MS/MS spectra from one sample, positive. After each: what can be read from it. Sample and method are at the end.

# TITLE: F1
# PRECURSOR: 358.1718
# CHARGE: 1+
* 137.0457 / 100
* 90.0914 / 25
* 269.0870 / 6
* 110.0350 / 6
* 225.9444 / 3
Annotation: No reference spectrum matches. Formula: undetermined. Small ions: 137.0457 C5H5N4O+, 110.0350 C4H4N3O+, 90.0914 C4H12NO+. Observed at 370 s. Energy setting: 57.

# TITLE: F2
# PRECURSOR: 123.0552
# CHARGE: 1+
* 123.0553 / 100 (precursor)
* 80.0495 / 42 (C5H6N+ (loss of HNCO))
* 96.0444 / 12 (C5H6NO+ (loss of HCN))
* 53.0389 / 4 (C4H5+ (loss of C2H2N2O))
* 78.0339 / 3 (C5H4N+ (loss of CH3NO))
* 64.0720 / 1
* 67.8971 / 1
* 51.0228 / 1
Annotation: [M+H]+ of C6H6N2O, probably Nicotinamide, NC(=O)c1cccnc1. Observed at 318 s. Energy setting: 57.
Ranked candidates for C6H6N2O [M+H]+: Nicotinamide, NC(=O)c1cccnc1, p=0.88 | other, p=0.12

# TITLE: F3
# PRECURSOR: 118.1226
* 118.1226 / 100 (precursor)
* 100.1121 / 46 (C6H14N+ (loss of H2O))
* 72.0808 / 24 (C4H10N+ (loss of C2H6O))
* 74.0964 / 11 (C4H12N+ (loss of C2H4O))
* 95.0491 / 7
* 53.0387 / 4 (C4H5+ (loss of C2H11NO))
* 58.0654 / 4 (C3H8N+ (loss of C3H8O))
* 105.0448 / 3
* 77.0386 / 2
* 51.0230 / 1
Annotation: [M+H]+ of C6H15NO, probably N,N-Diethylethanolamine, CCN(CC)CCO. Observed at 287 s. Energy setting: 57.
Ranked candidates for C6H15NO [M+H]+: N,N-Diethylethanolamine, CCN(CC)CCO, p=0.87 | other, p=0.13

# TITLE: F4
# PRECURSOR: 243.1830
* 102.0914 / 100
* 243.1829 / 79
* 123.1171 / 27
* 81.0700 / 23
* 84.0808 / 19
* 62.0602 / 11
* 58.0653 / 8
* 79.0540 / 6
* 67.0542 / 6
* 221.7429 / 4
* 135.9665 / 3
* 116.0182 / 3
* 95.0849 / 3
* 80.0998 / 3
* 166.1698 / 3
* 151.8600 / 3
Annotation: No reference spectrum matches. Formula: undetermined. Small ions: 123.1171 C9H15+, 102.0914 C5H12NO+, 84.0808 C5H10N+, 81.0700 C6H9+, 79.0540 C6H7+, 67.0542 C5H7+, 62.0602 C2H8NO+, 58.0653 C3H8N+. Commonly read as 84.0808 (lysine or pipecolate immonium), though other structures fit. Observed at 373 s. Energy setting: 57.

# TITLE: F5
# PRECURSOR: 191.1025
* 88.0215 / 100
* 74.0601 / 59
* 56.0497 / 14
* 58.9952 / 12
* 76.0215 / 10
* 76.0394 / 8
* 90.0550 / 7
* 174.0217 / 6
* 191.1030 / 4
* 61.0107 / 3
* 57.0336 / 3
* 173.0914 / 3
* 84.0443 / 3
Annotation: Ion C7H15N2O4+, likely [M+H]+ of C7H14N2O4; structure open. Some main peaks are unassigned, so the spectrum may be mixed. The spectrum may be mixed. Observed at 351 s. Energy setting: 57.

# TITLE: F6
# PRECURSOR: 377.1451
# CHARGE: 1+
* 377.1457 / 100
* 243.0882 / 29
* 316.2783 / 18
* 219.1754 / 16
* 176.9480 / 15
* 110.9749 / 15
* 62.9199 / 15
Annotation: [M+H]+ of C17H20N4O6; best candidate, uncertain: Riboflavin, Cc1cc2nc3c(=O)[nH]c(=O)nc-3n(CC(O)C(O)C(O)CO)c2cc1C. Observed at 367 s. Energy setting: 57.

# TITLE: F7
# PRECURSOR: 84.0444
* 84.0444 / 100 (precursor)
* 56.0497 / 46 (C3H6N+ (loss of CO))
* 62.9107 / 5
Annotation: Ion C4H6NO+, likely [M+H]+ of C4H5NO; structure open. A better scan would help confirm this. The spectrum may be mixed. Observed at 359 s. Energy setting: 57.

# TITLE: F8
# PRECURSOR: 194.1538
* 194.1537 / 100 (precursor)
* 90.0174 / 5
* 91.0205 / 4
* 67.0543 / 4 (C5H7+)
* 79.0542 / 4 (C6H7+)
* 70.0653 / 4 (C4H8N+)
* 81.0697 / 3 (C6H9+)
* 98.0597 / 3 (C5H8NO+ (loss of C7H12))
* 93.0696 / 2 (C7H9+)
* 91.0539 / 2 (C7H7+)
* 84.0806 / 2 (C5H10N+)
* 95.0852 / 2 (C7H11+ (loss of C5H9NO))
* 165.0649 / 2
* 84.0441 / 2 (C4H6NO+)
* 55.0545 / 1 (C4H7+)
* 69.0699 / 1 (C5H9+)
* 60.9908 / 1
* 56.0496 / 1 (C3H6N+)
* 107.0861 / 1 (C8H11+ (loss of C4H9NO))
* 110.0958 / 1 (C7H12N+ (loss of C5H8O))
* 98.0962 / 1 (C6H12N+ (loss of C6H8O))
* 53.0389 / 1 (C4H5+)
* 91.0149 / 1
* 95.0493 / 1 (C6H7O+ (loss of C6H13N))
* 82.0649 / 1 (C5H8N+)
* 94.0650 / 1 (C6H8N+)
* 55.0179 / 1 (C3H3O+)
* 138.0905 / 1 (C8H12NO+ (loss of C4H8))
Annotation: Ion C12H20NO+, likely [M+H]+ of C12H19NO; structure open. Observed at 326 s. Energy setting: 57.
Ranked candidates for C12H19NO [M+H]+: 1-azatricyclo[7.3.1.05,13]tridecan-2-one, O=C1CCC2CCCC3CCCN1C32, p=0.15 | 4-methyl-9-azatricyclo[7.3.0.03,5]dodecan-8-one, CC1C2CCC(=O)N3CCCC3CC12, p=0.06 | C=CCC1CCCC(=O)N2CCCC12, p=0.05 | other, p=0.74

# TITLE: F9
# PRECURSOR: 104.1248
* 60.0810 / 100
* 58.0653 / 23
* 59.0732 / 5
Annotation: Ion formula probably C6H16N+. What was isolated is the M+2 isotope of that ion. The spectrum may be mixed. Observed at 308 s. Energy setting: 57.

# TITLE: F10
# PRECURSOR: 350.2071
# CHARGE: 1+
* 120.0808 / 100 (C8H10N+)
* 191.1179 / 57 (C11H15N2O+)
* 219.1127 / 29 (C12H15N2O2+)
* 103.0544 / 24 (C8H7+)
* 279.1705 / 9 (C15H23N2O3+ (loss of C3H5NO))
* 86.0964 / 9 (C5H12N+)
* 93.0699 / 5 (C7H9+)
* 95.0499 / 4
* 132.1010 / 3
* 215.8665 / 3
* 69.0886 / 3
Annotation: Tentatively Ala-Phe-Ile, CCC(C)C(NC(=O)C(Cc1ccccc1)NC(=O)C(C)N)C(=O)O or a related isomer (C18H27N3O4, [M+H]+). Observed at 378 s. Energy setting: 57.
Ranked candidates for C18H27N3O4 [M+H]+: Ala-Phe-Leu, CC(C)CC(NC(=O)C(Cc1ccccc1)NC(=O)C(C)N)C(=O)O, p=0.16 | Ala-Phe-Ile, CCC(C)C(NC(=O)C(Cc1ccccc1)NC(=O)C(C)N)C(=O)O, p=0.12 | other, p=0.72

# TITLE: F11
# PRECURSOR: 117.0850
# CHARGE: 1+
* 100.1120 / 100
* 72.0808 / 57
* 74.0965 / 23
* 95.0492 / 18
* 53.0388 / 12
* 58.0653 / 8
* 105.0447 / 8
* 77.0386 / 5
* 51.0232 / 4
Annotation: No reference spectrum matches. Formula: undetermined. Observed at 291 s. Energy setting: 57.

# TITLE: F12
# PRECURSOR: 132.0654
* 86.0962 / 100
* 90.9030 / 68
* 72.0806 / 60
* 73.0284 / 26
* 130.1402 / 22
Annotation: Ion formula probably C5H10NO3+. Some main peaks are unassigned, so the spectrum may be mixed. The spectrum may be mixed. Observed at 287 s. Energy setting: 57.

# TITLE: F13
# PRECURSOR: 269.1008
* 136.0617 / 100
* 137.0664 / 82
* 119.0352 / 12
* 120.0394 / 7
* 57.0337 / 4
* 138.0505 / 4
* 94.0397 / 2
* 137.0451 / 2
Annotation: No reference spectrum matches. Formula: undetermined. Small ions: 136.0617 C5H6N5+, 119.0352 C5H3N4+. Commonly read as 136.0617 (protonated adenine), though other structures fit. The spectrum may be mixed. Observed at 300 s. Energy setting: 57.

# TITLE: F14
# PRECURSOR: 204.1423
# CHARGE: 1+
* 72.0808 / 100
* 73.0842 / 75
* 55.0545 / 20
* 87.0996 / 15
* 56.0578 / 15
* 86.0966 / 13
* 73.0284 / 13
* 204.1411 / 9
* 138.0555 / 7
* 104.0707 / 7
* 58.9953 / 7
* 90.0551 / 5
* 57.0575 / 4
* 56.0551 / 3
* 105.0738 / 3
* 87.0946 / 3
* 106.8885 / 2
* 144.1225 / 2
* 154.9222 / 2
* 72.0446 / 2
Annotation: Ion C9H19N2O3+, likely [M+H]+ of C9H18N2O3; structure open. What was isolated is the M+1 isotope of that ion. Observed at 281 s. Energy setting: 57.

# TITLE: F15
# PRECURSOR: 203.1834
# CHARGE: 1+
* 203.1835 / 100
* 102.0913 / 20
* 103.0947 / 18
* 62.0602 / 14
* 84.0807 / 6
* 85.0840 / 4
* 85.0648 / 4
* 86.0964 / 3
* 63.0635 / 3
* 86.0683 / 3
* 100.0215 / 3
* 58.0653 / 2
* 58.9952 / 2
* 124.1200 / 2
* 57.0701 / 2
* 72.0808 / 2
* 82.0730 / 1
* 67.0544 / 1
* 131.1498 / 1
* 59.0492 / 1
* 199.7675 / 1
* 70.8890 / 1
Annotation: Composition C11H24NO2+; not identified further. Class: Piperidines. What was isolated is the M+1 isotope of that ion. Observed at 327 s. Energy setting: 57.

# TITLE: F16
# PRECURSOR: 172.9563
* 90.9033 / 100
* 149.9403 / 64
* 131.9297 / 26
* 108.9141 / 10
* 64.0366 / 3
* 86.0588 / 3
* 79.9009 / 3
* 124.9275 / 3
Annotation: Likely inorganic or metal-containing ion. Observed at 361 s. Energy setting: 57.

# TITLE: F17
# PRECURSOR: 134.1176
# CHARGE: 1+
* 98.0965 / 100 (C6H12N+ (loss of 2 H2O))
* 134.1178 / 43 (precursor)
* 116.1071 / 23 (C6H14NO+ (loss of H2O))
* 58.0654 / 19 (C3H8N+ (loss of C3H8O2))
* 88.0758 / 10 (C4H10NO+ (loss of C2H6O))
* 70.0649 / 8 (C4H8N+ (loss of C2H8O2))
Annotation: [M+H]+ of C6H15NO2, probably Diisopropanolamine, CC(O)CNCC(C)O. Class: Organooxygen compounds. Observed at 345 s. Energy setting: 57.
Ranked candidates for C6H15NO2 [M+H]+: Diisopropanolamine, CC(O)CNCC(C)O, p=0.89 | other, p=0.11

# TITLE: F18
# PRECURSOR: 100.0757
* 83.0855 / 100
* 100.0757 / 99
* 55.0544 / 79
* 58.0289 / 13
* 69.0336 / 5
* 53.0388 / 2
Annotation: Composition C5H10NO+; not identified further. The spectrum may be mixed. Observed at 284 s. Energy setting: 57.

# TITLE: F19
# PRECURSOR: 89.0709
* 89.0709 / 100 (precursor)
* 72.0444 / 74 (C3H6NO+ (loss of NH3))
* 71.0604 / 19 (C3H7N2+ (loss of H2O))
* 54.0340 / 8 (C3H4N+ (loss of H2O + NH3))
* 87.0046 / 2
* 56.0333 / 2
Annotation: Composition C3H9N2O+; not identified further. A better scan would help confirm this. Observed at 363 s. Energy setting: 57.

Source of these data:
Organism: Homo sapiens
Acquired on: Thermo Q Exactive HF hybrid Orbitrap
Strain: A549
Material: A549 cells
Treatment: mock infection (DMEM only)
Time: 4 days
Sample metadata: genotype: Human
Data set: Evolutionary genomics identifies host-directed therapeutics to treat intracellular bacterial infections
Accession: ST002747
